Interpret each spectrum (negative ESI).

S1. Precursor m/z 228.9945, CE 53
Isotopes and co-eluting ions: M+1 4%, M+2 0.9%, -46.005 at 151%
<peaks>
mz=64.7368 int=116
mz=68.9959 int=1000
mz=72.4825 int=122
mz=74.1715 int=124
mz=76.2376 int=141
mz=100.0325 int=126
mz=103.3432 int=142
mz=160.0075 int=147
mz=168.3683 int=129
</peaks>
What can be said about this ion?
Ion formula C4H3F6O4-; adduct and structure open. A better scan would help confirm this. Much of the strong signal is not assigned to this ion. tR 4.7 min.

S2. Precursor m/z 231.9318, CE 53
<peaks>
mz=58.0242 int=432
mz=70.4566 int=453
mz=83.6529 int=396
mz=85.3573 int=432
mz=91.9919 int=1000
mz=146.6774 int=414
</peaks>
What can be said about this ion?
Likely inorganic or metal-containing ion. A better scan would help confirm this. tR 5.3 min.

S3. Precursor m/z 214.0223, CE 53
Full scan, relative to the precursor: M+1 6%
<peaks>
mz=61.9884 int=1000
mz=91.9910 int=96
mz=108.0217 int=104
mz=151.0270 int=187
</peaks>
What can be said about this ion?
Tentative composition C5H4N5O5-. tR 5.1 min.

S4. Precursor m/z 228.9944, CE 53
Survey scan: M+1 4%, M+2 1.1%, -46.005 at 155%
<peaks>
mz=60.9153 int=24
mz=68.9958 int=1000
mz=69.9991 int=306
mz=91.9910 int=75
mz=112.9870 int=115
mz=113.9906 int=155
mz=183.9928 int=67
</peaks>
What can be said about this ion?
Ion formula C4H3F6O4-; adduct and structure open. A better scan would help confirm this. tR 4.9 min.
Peaks: 68.9958 = CF3- (C3H3F3O4 lost)

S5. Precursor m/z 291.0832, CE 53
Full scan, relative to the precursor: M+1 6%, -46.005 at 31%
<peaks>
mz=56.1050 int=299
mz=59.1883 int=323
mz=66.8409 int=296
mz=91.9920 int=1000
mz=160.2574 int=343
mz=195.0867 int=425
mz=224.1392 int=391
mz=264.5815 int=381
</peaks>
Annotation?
Tentative composition C10H15N2O8-. A better scan would help confirm this. Much of the strong signal is not assigned to this ion. tR 4.8 min.

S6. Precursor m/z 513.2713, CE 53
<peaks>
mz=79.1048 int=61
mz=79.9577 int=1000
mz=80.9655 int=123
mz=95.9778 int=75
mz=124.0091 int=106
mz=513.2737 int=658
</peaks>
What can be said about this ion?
C26H42NO7S-; most likely C26H43NO7S as [M-H]-. No structure assigned. Class: Steroids and steroid derivatives. The selected precursor is its M+1 isotope peak. tR 5.3 min.

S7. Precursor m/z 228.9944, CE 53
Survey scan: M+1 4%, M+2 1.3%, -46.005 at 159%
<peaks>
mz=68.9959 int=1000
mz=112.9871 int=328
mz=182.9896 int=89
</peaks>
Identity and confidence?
Ion formula C4H3F6O4-; adduct and structure open. Class: Organooxygen compounds. tR 5.0 min.
Peaks: 68.9959 = CF3- (C3H3F3O4 lost) | 182.9896 = C3HF6O2- (CH2O2 lost)

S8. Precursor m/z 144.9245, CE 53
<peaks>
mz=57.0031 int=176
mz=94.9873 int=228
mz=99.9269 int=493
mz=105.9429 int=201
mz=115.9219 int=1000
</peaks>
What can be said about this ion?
Likely inorganic or metal-containing ion. The spectrum may be mixed. tR 5.4 min.

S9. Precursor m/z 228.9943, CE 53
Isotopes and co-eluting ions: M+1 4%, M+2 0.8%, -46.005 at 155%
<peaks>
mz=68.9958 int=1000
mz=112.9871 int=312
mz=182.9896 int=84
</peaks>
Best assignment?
Tentative composition C4H3F6O4-. tR 5.4 min.
Peaks: 68.9958 = CF3- (C3H3F3O4 lost) | 182.9896 = C3HF6O2- (CH2O2 lost)

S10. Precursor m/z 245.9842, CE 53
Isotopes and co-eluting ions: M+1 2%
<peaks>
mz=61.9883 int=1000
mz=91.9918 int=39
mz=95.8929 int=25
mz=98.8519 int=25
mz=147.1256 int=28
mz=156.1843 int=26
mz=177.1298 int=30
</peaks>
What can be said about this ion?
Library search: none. Formula candidates: C4H9NO7PS- 0.37. tR 4.7 min.

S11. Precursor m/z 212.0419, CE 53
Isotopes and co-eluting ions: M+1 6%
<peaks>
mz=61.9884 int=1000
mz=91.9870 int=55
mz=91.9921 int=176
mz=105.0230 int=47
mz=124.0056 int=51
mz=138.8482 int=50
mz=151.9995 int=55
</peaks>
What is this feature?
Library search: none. No formula scored well. tR 5.0 min.

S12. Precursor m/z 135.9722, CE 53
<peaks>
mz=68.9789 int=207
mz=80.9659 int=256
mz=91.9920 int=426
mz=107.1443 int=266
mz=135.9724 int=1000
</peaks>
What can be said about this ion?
Likely inorganic or metal-containing ion. A better scan would help confirm this. tR 5.2 min.

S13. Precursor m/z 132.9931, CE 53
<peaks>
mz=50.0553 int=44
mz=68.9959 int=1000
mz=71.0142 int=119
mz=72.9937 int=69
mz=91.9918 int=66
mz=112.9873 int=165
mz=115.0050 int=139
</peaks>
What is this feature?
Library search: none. No formula scored well. The spectrum may be mixed. tR 4.8 min.

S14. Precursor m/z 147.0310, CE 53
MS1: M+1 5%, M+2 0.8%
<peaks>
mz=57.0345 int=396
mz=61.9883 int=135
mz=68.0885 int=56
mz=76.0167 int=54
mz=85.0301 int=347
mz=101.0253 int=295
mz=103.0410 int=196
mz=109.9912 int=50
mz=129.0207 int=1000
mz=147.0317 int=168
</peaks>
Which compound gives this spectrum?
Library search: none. No formula scored well. Losses from the precursor: H2O to 129.0207, CO2 to 103.0410, CH2O2 to 101.0253. tR 4.9 min.

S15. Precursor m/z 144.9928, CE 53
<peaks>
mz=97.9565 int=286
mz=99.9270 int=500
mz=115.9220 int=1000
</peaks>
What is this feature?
Likely inorganic or metal-containing ion. A better scan would help confirm this. The spectrum may be mixed. tR 5.4 min.

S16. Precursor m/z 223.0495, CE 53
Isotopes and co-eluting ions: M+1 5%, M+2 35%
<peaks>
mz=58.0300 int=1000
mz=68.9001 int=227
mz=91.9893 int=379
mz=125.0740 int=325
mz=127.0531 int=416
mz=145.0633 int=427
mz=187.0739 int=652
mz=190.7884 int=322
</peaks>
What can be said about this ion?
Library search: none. No formula scored well. Losses from the precursor: HCl to 187.0739, H3PO4 to 125.0740. tR 4.8 min.

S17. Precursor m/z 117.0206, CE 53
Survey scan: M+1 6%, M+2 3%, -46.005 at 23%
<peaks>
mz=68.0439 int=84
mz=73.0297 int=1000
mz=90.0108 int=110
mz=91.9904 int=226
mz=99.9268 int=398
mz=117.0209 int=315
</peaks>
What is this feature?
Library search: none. No formula scored well. Losses from the precursor: HCN to 90.0108. tR 4.9 min.

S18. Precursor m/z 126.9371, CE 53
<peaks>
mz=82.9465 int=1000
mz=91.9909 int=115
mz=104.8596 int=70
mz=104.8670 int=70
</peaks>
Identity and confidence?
Likely inorganic or metal-containing ion. tR 5.3 min.

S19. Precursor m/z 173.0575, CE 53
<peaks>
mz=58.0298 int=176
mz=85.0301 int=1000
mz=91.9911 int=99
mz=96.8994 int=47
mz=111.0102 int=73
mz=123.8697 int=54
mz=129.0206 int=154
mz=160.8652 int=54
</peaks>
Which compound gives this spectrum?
Tentative composition C6H9N2O4-. The spectrum may be mixed. tR 5.2 min.
Peaks: 58.0298 = C2H4NO- (C4H5NO3 lost) | 85.0301 = C4H5O2- (C2H4N2O2 lost)

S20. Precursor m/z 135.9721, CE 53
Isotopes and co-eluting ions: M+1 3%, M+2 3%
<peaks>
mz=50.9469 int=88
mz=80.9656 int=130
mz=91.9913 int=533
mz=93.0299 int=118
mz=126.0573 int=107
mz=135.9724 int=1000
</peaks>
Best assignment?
Likely inorganic or metal-containing ion. A better scan would help confirm this. tR 4.8 min.

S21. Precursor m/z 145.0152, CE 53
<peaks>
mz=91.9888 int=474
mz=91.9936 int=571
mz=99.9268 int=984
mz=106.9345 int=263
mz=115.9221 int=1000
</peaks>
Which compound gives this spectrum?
Likely inorganic or metal-containing ion. The spectrum may be mixed. tR 5.4 min.

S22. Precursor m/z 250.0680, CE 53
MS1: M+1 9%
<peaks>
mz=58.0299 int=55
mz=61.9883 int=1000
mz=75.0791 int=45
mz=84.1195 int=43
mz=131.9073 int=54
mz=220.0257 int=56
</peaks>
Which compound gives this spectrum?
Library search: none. Formula candidates: C7H12N3O7- 0.73. tR 4.7 min.

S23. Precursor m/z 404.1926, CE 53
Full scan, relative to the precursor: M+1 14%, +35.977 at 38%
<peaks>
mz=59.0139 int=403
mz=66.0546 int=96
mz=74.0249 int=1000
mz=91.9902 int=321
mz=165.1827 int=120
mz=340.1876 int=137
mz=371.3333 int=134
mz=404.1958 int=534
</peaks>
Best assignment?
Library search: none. Formula candidates: C18H30NO9- 0.73. Top candidate: [M-H]- of C18H31NO9. Under C18H30NO9-: fragments: 74.0249 C2H4NO2-, 59.0139 C2H3O2-. tR 4.9 min.

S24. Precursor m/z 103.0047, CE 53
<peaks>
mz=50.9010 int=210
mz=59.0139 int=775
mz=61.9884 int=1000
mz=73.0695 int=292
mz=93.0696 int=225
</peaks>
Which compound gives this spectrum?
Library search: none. No formula scored well. Losses from the precursor: CO2 to 59.0139. tR 4.9 min.

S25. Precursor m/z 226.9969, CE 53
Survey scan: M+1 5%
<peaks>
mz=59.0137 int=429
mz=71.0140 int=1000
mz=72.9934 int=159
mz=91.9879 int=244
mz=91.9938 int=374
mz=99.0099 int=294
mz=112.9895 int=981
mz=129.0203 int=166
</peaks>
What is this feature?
Likely magnesium adduct ion: MgC8H8O4Cl-. tR 4.8 min.

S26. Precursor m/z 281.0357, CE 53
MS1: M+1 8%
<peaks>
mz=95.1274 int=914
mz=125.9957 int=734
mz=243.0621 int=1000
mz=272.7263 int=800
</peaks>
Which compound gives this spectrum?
Tentative composition C9H12ClN2O6-. The selected precursor is its M+2 isotope peak. tR 4.9 min.

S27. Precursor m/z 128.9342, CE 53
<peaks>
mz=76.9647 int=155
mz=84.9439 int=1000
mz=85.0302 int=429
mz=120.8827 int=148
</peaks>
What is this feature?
Likely inorganic or metal-containing ion. The spectrum may be mixed. tR 5.3 min.

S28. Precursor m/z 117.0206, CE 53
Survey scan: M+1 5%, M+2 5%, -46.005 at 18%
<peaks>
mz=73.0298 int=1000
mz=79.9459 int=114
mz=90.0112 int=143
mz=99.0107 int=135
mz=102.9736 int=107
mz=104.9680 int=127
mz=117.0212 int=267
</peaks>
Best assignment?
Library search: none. No formula scored well. Losses from the precursor: H2O to 99.0107, CO2 to 73.0298. tR 5.3 min.

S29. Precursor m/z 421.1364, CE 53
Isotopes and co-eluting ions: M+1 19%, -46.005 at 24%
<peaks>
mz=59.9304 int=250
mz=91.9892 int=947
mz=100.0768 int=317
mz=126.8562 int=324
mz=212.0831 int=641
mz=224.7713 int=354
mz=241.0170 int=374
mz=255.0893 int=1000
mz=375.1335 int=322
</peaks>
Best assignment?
Tentative composition C18H21N4O8-. A better scan would help confirm this. tR 5.0 min.
Peaks: 100.0768 = C5H10NO- | 212.0831 = C12H10N3O- | 255.0893 = C13H11N4O2- (C5H10O6 lost)

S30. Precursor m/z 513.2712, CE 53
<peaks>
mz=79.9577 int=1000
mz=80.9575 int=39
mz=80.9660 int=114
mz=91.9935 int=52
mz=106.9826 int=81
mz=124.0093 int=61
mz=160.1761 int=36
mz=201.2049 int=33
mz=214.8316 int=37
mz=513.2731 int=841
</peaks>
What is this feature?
C26H42NO7S-; most likely C26H43NO7S as [M-H]-. No structure assigned. Class: Steroids and steroid derivatives. The selected precursor is its M+1 isotope peak. tR 4.8 min.

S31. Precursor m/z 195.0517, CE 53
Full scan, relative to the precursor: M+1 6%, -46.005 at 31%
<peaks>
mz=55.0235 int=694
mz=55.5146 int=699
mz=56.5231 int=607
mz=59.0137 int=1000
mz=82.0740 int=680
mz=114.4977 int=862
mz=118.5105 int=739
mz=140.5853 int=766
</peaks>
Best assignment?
Tentative composition C6H11O7-. A better scan would help confirm this. Much of the strong signal is not assigned to this ion. tR 5.4 min.

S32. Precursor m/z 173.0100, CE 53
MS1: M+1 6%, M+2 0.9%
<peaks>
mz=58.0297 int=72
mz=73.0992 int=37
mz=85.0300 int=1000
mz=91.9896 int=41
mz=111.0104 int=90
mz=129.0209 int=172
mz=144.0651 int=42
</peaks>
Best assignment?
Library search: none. No formula scored well. Losses from the precursor: CO2 to 129.0209. tR 5.2 min.

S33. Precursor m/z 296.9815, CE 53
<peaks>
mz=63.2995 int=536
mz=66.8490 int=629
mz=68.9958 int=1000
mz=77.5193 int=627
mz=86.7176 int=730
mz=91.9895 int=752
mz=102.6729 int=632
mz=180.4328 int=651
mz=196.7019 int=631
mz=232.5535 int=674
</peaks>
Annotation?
Tentative composition C5H4F6NaO6-. This ion alone may not settle the call. Much of the strong signal is not assigned to this ion. tR 5.4 min.

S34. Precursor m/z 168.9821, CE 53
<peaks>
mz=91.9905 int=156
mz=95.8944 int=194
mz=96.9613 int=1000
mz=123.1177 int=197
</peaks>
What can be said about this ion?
Likely inorganic or metal-containing ion. tR 5.3 min.

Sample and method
MS platform: Thermo Q Exactive Orbitrap
Run type: pooled QC
Run details: sample source: Quality Control; chromatography: HILIC; Merck SeQuant ZIC-HILIC (150 x 2.1 mm, 5 µm); treatment group: Quality Control
Title: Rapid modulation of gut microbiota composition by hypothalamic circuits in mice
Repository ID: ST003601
